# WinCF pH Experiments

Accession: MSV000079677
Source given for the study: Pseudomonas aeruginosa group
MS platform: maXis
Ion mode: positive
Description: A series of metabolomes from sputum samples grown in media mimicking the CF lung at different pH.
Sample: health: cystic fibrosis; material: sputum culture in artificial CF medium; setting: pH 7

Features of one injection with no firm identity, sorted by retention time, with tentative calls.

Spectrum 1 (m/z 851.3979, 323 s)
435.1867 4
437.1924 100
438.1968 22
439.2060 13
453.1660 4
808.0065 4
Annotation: Best ion formula, uncertain: C48H60NaO12+. A better scan would help confirm this.
Peak assignments: 435.1867 C19H31O11+

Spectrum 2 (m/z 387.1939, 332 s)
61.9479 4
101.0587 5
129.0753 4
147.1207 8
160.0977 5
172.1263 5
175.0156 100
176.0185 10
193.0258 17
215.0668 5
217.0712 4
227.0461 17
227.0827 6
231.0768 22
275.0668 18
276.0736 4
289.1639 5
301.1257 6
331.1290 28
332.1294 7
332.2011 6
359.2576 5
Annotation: Best ion formula, uncertain: C19H32O6P+.
Chance of each structure for C19H31O6P [M+H]+: CC(C)(C)c1ccc(OP2(=O)OCC(CO)(CO)CO2)c(C(C)(C)C)c1 (in silico): 0.18 | something else: 0.82
Peak assignments: 331.1290 C15H24O6P+ (C4H8 lost) | 275.0668 C11H16O6P+ (C8H16 lost) | 231.0768 C10H16O4P+ (C9H16O2 lost) | 227.0827 C11H16O3P+ (C8H16O3 lost) | 227.0461 C10H12O4P+ (C9H20O2 lost) | 215.0668 C6H16O6P+ (C13H16 lost) | 193.0258 C6H10O5P+ (C13H22O lost) | 175.0156 C6H8O4P+ | 101.0587 C5H9O2+

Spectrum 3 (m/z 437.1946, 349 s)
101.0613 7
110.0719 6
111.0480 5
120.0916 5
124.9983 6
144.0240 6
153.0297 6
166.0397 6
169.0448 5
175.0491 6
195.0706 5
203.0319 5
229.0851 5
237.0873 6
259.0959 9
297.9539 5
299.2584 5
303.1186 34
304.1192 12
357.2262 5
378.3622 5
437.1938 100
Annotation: Best ion formula, uncertain: C24H30NaO6+. A better scan would help confirm this.

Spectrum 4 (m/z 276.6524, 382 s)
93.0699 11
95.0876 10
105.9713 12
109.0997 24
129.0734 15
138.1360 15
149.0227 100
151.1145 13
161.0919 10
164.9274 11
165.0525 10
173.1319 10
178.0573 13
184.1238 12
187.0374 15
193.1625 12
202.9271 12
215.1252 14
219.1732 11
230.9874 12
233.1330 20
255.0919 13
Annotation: No confident formula. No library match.

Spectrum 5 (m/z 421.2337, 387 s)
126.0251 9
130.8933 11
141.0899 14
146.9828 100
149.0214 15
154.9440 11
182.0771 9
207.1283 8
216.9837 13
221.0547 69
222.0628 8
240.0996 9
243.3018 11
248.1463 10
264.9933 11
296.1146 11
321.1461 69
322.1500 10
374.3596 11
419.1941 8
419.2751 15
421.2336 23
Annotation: Composition C18H39NaO7P+; not identified further.

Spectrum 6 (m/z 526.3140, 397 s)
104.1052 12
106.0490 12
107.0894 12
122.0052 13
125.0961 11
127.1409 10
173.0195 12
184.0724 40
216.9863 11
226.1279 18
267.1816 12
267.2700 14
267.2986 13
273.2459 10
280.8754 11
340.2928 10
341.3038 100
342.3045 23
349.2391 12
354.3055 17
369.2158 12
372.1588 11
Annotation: A weak lead: LPS 18:0, C24H48NO9P, [M+H]+.
Peak assignments: 349.2391 C21H33O4+ (C3H16NO5P lost) | 341.3038 C21H41O3+ (C3H8NO6P lost) | 273.2459 C19H31N+• | 267.1816 C12H27O6+ | 226.1279 C8H20NO6+ | 184.0724 C5H15NO4P+ | 125.0961 C8H13O+ | 106.0490 C3H8NO3+

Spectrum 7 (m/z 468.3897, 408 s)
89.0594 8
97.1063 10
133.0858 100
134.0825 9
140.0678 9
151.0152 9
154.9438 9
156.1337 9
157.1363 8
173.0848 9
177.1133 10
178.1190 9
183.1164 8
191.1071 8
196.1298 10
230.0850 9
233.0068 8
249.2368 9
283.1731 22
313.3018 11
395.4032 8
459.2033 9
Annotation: Best ion formula, uncertain: C24H54NO7+.
Chance of each structure for C24H50O7 [M+NH4]+: Hexaethylene glycol monododecyl ether, CCCCCCCCCCCCOCCOCCOCCOCCOCCOCCO: 0.38 | something else: 0.62
Peak assignments: 283.1731 C12H27O7+ (C12H27N lost) | 191.1071 C12H15O2+ | 183.1164 C14H15+

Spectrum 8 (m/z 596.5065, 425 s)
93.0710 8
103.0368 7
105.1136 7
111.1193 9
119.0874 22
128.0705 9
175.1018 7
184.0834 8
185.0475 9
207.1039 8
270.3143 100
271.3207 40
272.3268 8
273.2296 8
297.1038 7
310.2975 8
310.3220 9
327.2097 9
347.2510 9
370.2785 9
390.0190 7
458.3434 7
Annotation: Fragments with one fitting formula: 105.1136 C3H13N4+. No confident formula. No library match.

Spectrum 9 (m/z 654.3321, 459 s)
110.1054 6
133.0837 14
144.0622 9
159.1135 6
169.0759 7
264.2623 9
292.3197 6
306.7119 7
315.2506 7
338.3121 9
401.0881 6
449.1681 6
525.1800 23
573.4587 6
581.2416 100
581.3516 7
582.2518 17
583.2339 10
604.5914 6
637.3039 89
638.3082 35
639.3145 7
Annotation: Best ion formula, uncertain: C33H54NO8P2+. This spectrum alone may not be enough to confirm it.
Chance of each structure for C33H50O8P2 [M+NH4]+: CC(C)(C)c1ccc(OP2(=O)OCC3(CO2)COP(=O)(Oc2ccc(C(C)(C)C)cc2C(C)(C)C)OC3)c(C(C)(C)C)c1: 0.34 | something else: 0.66
Peak assignments: 637.3039 C33H51O8P2+ (NH3 lost) | 582.2518 C29H44O8P2+• | 581.2416 C29H43O8P2+ (C4H11N lost) | 525.1800 C25H35O8P2+ (C8H19N lost) | 315.2506 C18H35O4+

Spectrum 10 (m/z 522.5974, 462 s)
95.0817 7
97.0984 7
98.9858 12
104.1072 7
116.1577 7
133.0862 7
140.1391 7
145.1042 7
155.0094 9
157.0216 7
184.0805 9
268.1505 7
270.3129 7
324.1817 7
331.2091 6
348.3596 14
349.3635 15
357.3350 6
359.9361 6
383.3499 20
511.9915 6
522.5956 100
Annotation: Best ion formula, uncertain: C36H76N+.

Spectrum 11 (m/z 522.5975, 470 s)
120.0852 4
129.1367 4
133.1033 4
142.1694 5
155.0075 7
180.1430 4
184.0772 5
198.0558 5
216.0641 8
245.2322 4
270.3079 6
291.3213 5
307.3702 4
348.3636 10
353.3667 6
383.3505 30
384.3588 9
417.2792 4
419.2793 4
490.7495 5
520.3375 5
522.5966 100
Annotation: Best ion formula, uncertain: C36H76N+.

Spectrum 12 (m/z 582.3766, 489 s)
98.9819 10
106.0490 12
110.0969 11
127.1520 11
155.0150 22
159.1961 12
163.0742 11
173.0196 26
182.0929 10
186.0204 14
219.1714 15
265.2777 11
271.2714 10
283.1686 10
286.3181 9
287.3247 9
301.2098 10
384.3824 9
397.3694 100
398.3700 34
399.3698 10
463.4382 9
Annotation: A weak lead: LPS 22:0, C28H56NO9P, [M+H]+.
Peak assignments: 397.3694 C25H49O3+ (C3H8NO6P lost) | 384.3824 C24H50NO2+ (C4H7O7P lost) | 283.1686 C19H23O2+ | 182.0929 C6H17NO3P+ | 173.0196 C3H10O6P+ | 163.0742 C10H11O2+ | 110.0969 C7H12N+ | 106.0490 C3H8NO3+

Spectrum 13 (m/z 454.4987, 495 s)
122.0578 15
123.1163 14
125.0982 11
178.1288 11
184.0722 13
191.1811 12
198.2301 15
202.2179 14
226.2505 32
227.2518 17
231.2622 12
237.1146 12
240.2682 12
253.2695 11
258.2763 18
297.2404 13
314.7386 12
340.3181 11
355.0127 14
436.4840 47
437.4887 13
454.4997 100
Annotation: Best ion formula, uncertain: C30H64NO+. A better scan would help confirm this. Some main peaks are unassigned, so the spectrum may be mixed.

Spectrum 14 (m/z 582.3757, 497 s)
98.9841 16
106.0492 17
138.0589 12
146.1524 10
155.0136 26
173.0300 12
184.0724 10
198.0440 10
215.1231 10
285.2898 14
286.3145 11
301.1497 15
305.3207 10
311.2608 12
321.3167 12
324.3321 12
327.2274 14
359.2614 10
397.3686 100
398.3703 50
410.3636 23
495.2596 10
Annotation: A weak lead: PS O-22:0, C28H56NO9P, [M+H]+.
Peak assignments: 410.3636 C25H48NO3+ (C3H9O6P lost) | 397.3686 C25H49O3+ (C3H8NO6P lost) | 327.2274 C15H36O5P+ | 321.3167 C22H41O+ | 311.2608 C22H33N+• | 305.3207 C22H41+ | 184.0724 C5H15NO4P+ | 106.0492 C3H8NO3+ | 98.9841 H4O4P+

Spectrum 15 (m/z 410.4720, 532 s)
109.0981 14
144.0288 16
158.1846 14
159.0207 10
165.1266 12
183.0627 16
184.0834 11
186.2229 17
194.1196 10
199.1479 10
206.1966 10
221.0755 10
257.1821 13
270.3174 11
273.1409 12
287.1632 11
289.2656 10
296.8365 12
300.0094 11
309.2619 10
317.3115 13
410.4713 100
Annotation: Best ion formula, uncertain: C28H60N+. Some main peaks are unassigned, so the spectrum may be mixed.
